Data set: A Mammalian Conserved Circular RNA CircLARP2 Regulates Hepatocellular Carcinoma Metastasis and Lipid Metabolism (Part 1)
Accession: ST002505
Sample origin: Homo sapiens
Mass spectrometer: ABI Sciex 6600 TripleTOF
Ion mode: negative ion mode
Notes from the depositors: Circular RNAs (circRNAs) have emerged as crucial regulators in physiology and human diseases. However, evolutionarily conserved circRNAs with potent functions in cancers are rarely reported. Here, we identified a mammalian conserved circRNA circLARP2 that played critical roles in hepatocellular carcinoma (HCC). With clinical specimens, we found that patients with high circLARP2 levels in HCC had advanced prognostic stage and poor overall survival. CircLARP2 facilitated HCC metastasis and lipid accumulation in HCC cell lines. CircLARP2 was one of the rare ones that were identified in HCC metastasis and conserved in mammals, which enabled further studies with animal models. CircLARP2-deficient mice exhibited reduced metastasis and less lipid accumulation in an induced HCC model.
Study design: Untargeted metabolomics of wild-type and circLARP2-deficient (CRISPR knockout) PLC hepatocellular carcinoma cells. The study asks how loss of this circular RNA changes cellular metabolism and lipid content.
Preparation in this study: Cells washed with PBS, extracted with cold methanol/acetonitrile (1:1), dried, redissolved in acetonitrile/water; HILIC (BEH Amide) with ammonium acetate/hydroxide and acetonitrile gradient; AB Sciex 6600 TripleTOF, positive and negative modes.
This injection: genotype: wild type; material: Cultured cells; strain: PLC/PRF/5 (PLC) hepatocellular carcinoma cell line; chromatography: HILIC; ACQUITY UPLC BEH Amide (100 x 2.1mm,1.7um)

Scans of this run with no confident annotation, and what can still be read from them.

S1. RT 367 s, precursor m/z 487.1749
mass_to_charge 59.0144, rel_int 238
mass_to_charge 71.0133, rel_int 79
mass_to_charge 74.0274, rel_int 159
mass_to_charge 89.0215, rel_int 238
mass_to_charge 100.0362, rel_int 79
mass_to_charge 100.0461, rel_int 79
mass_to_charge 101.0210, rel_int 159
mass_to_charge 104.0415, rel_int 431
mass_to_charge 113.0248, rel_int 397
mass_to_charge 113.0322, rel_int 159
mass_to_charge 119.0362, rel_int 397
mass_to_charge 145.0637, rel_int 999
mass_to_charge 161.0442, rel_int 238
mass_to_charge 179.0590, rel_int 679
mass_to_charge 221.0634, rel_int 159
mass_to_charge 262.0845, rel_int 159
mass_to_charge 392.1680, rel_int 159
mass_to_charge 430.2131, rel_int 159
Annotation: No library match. Formula: undetermined. Fragments with one fitting formula: 113.0248 C5H5O3-, 71.0133 C3H3O2-, 59.0144 C2H3O2-. Possible markers: 113.0248 (hexuronic acid or hexose fragment).

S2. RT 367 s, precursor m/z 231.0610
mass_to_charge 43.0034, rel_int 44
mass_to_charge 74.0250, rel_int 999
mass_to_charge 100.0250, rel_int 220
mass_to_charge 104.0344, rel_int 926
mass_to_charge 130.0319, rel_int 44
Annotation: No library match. Ranked ion formulas (unconfirmed): C8H11N2O6- 0.41. Fragments with one fitting formula: 104.0344 C3H6NO3-, 74.0250 C2H4NO2-. Possible markers: 74.0250 (glycinate).

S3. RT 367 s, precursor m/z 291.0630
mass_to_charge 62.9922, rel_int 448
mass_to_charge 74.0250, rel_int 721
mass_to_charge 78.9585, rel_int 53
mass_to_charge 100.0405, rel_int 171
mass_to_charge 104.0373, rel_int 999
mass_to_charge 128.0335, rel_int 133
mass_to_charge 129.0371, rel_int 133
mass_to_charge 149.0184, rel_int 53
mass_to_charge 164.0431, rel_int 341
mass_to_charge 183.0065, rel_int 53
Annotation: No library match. Formula: undetermined. Fragments with one fitting formula: 100.0405 C4H6NO2-, 74.0250 C2H4NO2-. Possible markers: 74.0250 (glycinate).

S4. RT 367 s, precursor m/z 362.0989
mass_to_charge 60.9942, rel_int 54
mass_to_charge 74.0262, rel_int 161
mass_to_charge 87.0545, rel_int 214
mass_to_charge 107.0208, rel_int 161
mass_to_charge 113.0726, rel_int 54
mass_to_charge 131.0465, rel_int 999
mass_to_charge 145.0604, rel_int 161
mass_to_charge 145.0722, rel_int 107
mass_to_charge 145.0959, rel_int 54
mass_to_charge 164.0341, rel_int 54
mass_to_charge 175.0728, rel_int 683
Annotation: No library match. Formula: undetermined. Fragments with one fitting formula: 145.0604 C5H9N2O3-, 113.0726 C5H9N2O-.

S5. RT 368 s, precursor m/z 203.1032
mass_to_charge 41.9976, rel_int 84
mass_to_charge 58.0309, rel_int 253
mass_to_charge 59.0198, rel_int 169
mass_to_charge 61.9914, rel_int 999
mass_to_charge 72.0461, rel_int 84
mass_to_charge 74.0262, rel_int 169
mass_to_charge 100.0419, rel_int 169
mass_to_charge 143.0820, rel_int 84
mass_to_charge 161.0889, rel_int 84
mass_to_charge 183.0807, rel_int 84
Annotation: Ion formula C8H15N2O4-; adduct and structure open. Some main peaks are unassigned, so the spectrum may be mixed.

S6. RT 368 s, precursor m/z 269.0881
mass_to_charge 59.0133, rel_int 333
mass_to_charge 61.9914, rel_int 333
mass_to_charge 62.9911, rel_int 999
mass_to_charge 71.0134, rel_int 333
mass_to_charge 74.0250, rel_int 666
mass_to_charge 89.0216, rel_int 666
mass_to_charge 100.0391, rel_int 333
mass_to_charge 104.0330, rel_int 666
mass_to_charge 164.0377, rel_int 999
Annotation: Ion formula C9H17O9-; adduct and structure open. This scan alone may not settle the call. Some main peaks are unassigned, so the spectrum may be mixed.

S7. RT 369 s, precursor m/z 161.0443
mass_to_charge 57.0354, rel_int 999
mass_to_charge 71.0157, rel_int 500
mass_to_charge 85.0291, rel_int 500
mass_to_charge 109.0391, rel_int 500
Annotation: Ion C6H9O5-, likely [M-H]- of C6H10O5; structure open.
Annotated peaks: 57.0354 C3H5O-; 85.0291 C4H5O2- (loss of C2H4O3)
Candidates for C6H10O5 [M-H]-, with the chance of each: Streptose, CC(O)C(O)(C=O)C(O)C=O (8%); 1,6-anhydro-b-glucose, OC1C2COC(O2)C(O)C1O (7%); CC1(C(=O)O)OCOCC1O (in silico) (3%); not listed (82%)

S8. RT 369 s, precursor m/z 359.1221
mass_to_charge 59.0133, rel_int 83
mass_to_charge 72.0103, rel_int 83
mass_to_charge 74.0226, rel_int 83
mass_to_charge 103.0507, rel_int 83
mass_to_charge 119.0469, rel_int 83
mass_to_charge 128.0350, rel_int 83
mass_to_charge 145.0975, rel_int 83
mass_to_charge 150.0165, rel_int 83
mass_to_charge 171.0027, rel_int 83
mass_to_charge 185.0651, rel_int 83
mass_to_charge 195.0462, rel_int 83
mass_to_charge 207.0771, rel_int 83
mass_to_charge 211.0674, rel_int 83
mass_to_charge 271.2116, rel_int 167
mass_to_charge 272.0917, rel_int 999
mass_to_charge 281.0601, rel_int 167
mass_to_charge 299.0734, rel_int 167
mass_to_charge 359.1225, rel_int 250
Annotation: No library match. Formula: undetermined. Fragments with one fitting formula: 145.0975 C6H13N2O2-, 128.0350 C5H6NO3-, 72.0103 C2H2NO2-, 59.0133 C2H3O2-.

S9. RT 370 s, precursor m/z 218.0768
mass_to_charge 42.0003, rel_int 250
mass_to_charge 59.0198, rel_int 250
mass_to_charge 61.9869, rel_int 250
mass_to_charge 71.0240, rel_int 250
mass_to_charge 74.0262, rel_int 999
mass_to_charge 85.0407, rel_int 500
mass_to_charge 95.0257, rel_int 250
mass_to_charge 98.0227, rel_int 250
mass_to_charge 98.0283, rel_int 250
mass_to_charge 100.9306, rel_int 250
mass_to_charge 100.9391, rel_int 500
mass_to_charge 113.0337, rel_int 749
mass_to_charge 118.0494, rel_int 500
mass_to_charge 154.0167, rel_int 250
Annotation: Ion formula probably C7H12N3O5-. This scan alone may not settle the call.

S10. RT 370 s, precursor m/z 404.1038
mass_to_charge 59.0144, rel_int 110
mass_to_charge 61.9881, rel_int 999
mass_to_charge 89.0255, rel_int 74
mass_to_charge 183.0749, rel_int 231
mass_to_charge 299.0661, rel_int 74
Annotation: Ion formula probably C12H22NO14-.
Annotated peaks: 59.0144 C2H3O2-; 89.0255 C3H5O3-

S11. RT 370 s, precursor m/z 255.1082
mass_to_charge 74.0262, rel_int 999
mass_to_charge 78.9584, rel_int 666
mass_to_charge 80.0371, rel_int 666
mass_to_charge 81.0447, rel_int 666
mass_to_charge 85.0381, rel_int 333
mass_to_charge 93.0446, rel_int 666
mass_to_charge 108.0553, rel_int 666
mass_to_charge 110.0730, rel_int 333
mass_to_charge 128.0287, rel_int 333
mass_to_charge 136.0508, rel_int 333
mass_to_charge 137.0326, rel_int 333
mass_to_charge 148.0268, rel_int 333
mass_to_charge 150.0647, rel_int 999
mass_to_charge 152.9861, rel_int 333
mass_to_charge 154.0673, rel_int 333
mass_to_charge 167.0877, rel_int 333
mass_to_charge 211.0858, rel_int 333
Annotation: Ion formula probably C10H15N4O4-. This scan alone may not settle the call.
Annotated peaks: 74.0262 C2H4NO2-; 81.0447 C4H5N2-; 93.0446 C5H5N2-; 108.0553 C5H6N3-; 110.0730 C5H8N3-; 136.0508 C6H6N3O-
Candidates for C10H16N4O4 [M-H]-, with the chance of each: Histidylthreonine, CC(O)C(NC(=O)C(N)Cc1c[nH]cn1)C(=O)O (17%); Thr-His, CC(O)C(N)C(=O)NC(Cc1cnc[nH]1)C(=O)O (12%); not listed (71%)

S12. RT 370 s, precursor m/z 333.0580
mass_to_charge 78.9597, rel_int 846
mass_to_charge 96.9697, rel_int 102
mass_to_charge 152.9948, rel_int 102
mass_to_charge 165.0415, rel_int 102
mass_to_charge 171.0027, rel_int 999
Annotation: Ion C9H18O11P-, likely [M-H]- of C9H19O11P; structure open.
Annotated peaks: 78.9597 O3P-; 96.9697 H2O4P-; 152.9948 C3H6O5P-; 165.0415 C5H9O6-
Candidates for C9H19O11P [M-H]-, with the chance of each: Glycerylphosphoinositol, O=P(O)(OCC(O)CO)OC1C(O)C(O)C(O)C(O)C1O (10%); O=P(O)(OCC(O)CO)OC1OC(CO)C(O)C(O)C1O (3%); not listed (87%)

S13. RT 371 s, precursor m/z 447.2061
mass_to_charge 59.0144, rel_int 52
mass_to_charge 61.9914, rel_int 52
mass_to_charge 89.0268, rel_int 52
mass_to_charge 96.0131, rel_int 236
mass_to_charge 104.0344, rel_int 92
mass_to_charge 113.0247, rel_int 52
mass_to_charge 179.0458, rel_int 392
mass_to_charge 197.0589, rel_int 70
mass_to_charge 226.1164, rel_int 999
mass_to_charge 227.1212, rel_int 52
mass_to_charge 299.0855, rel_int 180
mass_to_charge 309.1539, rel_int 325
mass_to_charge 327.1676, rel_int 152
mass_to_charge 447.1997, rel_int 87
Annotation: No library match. Ranked ion formulas (unconfirmed): C22H31N4O4S- 0.27. Fragments with one fitting formula: 113.0247 C5H5O3-, 104.0344 C3H6NO3-, 59.0144 C2H3O2-.

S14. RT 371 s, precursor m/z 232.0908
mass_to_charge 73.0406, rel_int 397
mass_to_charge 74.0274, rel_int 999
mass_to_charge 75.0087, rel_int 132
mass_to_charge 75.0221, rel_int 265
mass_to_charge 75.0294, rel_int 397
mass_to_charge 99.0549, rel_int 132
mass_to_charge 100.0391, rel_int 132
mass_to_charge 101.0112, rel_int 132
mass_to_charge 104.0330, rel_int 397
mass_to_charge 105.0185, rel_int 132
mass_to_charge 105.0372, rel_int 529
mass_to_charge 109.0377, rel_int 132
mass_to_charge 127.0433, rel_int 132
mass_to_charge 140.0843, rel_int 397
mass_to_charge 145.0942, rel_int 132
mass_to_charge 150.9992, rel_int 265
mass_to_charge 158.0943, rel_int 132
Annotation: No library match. Formula: undetermined. Fragments with one fitting formula: 105.0185 C3H5O4-, 75.0087 C2H3O3-, 73.0406 C2H5N2O-. The spectrum may be mixed.

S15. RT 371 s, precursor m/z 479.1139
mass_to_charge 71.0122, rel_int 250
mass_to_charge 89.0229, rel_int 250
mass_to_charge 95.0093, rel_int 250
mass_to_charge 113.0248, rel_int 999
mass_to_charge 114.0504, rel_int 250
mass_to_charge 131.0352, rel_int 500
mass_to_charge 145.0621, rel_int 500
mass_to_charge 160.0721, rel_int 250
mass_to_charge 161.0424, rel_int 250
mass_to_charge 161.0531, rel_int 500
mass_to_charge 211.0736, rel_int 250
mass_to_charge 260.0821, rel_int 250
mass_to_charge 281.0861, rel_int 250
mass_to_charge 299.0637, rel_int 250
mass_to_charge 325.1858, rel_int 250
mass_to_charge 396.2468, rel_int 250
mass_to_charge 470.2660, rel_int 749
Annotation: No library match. Formula: undetermined. Fragments with one fitting formula: 113.0248 C5H5O3-, 89.0229 C3H5O3-. Possible markers: 113.0248 (hexuronic acid or hexose fragment), 89.0229 (lactate).
